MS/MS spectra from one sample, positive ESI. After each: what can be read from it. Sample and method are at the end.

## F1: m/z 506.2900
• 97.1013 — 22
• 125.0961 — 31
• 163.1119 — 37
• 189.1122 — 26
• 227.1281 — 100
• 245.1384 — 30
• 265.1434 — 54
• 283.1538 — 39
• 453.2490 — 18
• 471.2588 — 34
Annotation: Fragments with one fitting formula: 163.1119 C11H15O+, 97.1013 C7H13+. tR 3.9 min.

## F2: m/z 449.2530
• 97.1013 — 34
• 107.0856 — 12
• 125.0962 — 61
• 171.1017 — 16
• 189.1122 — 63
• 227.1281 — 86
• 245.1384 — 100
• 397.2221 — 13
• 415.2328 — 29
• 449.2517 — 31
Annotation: Tentatively Androsterone glucuronide, CC12CCC3C(CCC4CC(OC5OC(C(=O)O)C(O)C(O)C5O)CCC43C)C1CCC2=O or a related isomer (C25H38O8, [M+H-H2O]+). This scan alone may not settle the call. tR 3.9 min.
Candidates for C25H38O8 [M+H-H2O]+, with the chance of each: Androsterone glucuronide, CC12CCC3C(CCC4CC(OC5OC(C(=O)O)C(O)C(O)C5O)CCC43C)C1CCC2=O: 0.50; CC12CCC3C(CCC4CC(OC(=O)C(O)C(O)C(O)C(O)C=O)CCC43C)C1CCC2=O: 0.04; 5alpha-dihydrotestosterone 17-O-(beta-glucuronate), CC12CCC(=O)CC1CCC1C2CCC2(C)C(OC3OC(C(=O)O)C(O)C(O)C3O)CCC12: 0.04; something else: 0.42
Annotated peaks: 449.2517 = C25H37O7+ precursor; 397.2221 = C21H33O7+ (loss of C4H4); 245.1384 = C12H21O5+; 227.1281 = C12H19O4+; 189.1122 = C9H17O4+; 171.1017 = C9H15O3+; 125.0962 = C8H13O+; 107.0856 = C8H11+; 97.1013 = C7H13+

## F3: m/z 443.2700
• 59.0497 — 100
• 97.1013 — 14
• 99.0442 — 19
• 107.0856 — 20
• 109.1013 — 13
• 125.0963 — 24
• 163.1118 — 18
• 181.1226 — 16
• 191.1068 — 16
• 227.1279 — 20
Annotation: Fragments with one fitting formula: 125.0963 C8H13O+, 109.1013 C8H13+, 107.0856 C8H11+, 99.0442 C5H7O2+, 97.1013 C7H13+, 59.0497 C3H7O+. tR 3.9 min.

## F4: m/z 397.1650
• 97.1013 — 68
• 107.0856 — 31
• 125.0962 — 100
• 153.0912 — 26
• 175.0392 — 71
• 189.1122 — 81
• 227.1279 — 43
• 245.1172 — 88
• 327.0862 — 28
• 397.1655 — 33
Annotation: Tentative composition C23H25O6+. tR 3.9 min.
Annotated peaks: 397.1655 = C23H25O6+ precursor; 327.0862 = C18H15O6+ (loss of C5H10); 245.1172 = C15H17O3+; 227.1279 = C12H19O4+; 189.1122 = C9H17O4+; 175.0392 = C10H7O3+; 153.0912 = C9H13O2+; 125.0962 = C8H13O+; 107.0856 = C8H11+; 97.1013 = C7H13+

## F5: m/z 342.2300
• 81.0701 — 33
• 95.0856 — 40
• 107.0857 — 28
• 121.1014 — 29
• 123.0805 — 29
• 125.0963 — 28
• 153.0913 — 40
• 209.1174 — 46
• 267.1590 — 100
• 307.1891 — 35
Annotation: Fragments with one fitting formula: 125.0963 C8H13O+, 121.1014 C9H13+, 107.0857 C8H11+, 95.0856 C7H11+, 81.0701 C6H9+. tR 3.9 min.

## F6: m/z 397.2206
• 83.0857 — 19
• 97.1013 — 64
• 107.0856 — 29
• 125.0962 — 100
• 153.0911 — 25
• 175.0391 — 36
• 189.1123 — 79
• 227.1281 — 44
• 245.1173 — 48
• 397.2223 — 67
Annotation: Tentative composition C19H34NaO7+. This ion alone may not settle the call. tR 3.9 min.
Annotated peaks: 397.2223 = C19H34NaO7+ precursor; 227.1281 = C12H19O4+; 189.1123 = C9H17O4+; 175.0391 = C10H7O3+; 153.0911 = C9H13O2+; 125.0962 = C8H13O+; 107.0856 = C8H11+; 97.1013 = C7H13+; 83.0857 = C6H11+

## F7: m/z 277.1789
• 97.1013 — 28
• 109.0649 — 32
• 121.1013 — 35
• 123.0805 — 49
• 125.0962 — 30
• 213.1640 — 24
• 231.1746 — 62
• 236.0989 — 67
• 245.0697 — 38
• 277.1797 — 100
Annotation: Composition C17H25O3+; not identified further. tR 4.0 min.
Candidates for C17H24O3 [M+H]+, with the chance of each: 13-Keto-8(14)-Podocarpen-18-oic acid, CC1(C(=O)O)CCCC2(C)C3CCC(=O)C=C3CCC12: 0.44; something else: 0.56
Annotated peaks: 277.1797 = C17H25O3+ precursor; 231.1746 = C16H23O+ (loss of CH2O2); 213.1640 = C16H21+ (loss of CH2O2 + H2O); 125.0962 = C8H13O+; 123.0805 = C8H11O+; 121.1013 = C9H13+; 109.0649 = C7H9O+; 97.1013 = C7H13+

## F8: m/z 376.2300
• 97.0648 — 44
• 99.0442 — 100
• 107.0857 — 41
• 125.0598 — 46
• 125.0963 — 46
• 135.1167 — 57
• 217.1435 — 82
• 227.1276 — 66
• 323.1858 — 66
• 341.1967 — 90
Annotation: Fragments with one fitting formula: 135.1167 C10H15+, 125.0963 C8H13O+, 125.0598 C7H9O2+, 107.0857 C8H11+, 99.0442 C5H7O2+. tR 4.0 min.

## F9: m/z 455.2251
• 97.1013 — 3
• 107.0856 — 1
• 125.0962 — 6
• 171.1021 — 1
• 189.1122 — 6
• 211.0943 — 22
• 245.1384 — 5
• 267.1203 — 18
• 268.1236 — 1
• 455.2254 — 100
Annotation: Tentative composition C21H36NaO9+. tR 4.0 min.
Annotated peaks: 455.2254 = C21H36NaO9+ precursor; 267.1203 = C12H20NaO5+; 245.1384 = C12H21O5+; 211.0943 = C9H16NaO4+; 189.1122 = C9H17O4+; 171.1021 = C9H15O3+; 125.0962 = C8H13O+; 107.0856 = C8H11+; 97.1013 = C7H13+

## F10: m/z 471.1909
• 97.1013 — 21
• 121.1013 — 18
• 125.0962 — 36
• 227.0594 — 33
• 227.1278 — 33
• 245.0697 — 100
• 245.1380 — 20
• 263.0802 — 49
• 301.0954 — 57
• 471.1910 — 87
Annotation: Formula candidates: C28H27N2O5+ 0.41; C20H31N4O7S+ 0.10. Fragments with one fitting formula: 125.0962 C8H13O+, 121.1013 C9H13+, 97.1013 C7H13+. tR 4.0 min.

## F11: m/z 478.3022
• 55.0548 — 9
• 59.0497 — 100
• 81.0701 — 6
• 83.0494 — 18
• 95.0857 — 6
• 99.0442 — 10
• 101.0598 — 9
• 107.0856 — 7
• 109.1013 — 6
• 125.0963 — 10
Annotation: Likely formula C23H40O9 ([M+NH4]+, ion C23H44NO9+). tR 4.0 min.
Annotated peaks: 125.0963 = C8H13O+; 109.1013 = C8H13+; 107.0856 = C8H11+; 101.0598 = C5H9O2+; 99.0442 = C5H7O2+; 95.0857 = C7H11+; 83.0494 = C5H7O+; 81.0701 = C6H9+; 59.0497 = C3H7O+; 55.0548 = C4H7+

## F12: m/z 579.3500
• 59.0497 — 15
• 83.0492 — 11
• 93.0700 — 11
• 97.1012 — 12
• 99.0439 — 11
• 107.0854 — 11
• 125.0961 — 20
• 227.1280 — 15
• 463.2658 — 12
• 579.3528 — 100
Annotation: Formula candidates: C27H51N2O11+ 0.13. Fragments with one fitting formula: 107.0854 C8H11+, 97.1012 C7H13+, 93.0700 C7H9+, 83.0492 C5H7O+, 59.0497 C3H7O+. tR 4.0 min.

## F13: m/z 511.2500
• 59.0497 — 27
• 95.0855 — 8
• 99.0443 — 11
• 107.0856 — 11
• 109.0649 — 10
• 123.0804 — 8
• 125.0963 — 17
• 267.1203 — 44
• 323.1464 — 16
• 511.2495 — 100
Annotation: Tentative composition C24H40NaO10+. tR 4.0 min.
Annotated peaks: 511.2495 = C24H40NaO10+ precursor; 323.1464 = C15H24NaO6+; 267.1203 = C12H20NaO5+; 125.0963 = C8H13O+; 123.0804 = C8H11O+; 109.0649 = C7H9O+; 107.0856 = C8H11+; 99.0443 = C5H7O2+; 95.0855 = C7H11+; 59.0497 = C3H7O+

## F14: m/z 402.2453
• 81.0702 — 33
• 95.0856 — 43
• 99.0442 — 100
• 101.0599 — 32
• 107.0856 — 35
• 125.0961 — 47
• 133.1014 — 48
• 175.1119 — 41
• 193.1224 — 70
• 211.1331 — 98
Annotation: Fragments with one fitting formula: 133.1014 C10H13+, 107.0856 C8H11+, 101.0599 C5H9O2+, 99.0442 C5H7O2+, 95.0856 C7H11+, 81.0702 C6H9+. tR 4.0 min.

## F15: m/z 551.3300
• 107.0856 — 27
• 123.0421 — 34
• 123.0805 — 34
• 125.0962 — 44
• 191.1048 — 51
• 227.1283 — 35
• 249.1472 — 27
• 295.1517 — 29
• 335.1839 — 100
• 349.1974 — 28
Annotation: Formula candidates: C27H48N2NaO8+ 0.08. Fragments with one fitting formula: 125.0962 C8H13O+, 123.0805 C8H11O+, 107.0856 C8H11+. tR 4.0 min.

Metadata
Sample origin: Homo sapiens
Acquired on: Q Exactive
Material: vagina
Method: C18 positive ESI, Q Exactive
Clinical group: healthy
Extract: ethanol-water (9:1)
Dataset: Amerindians UrbanizationGradient
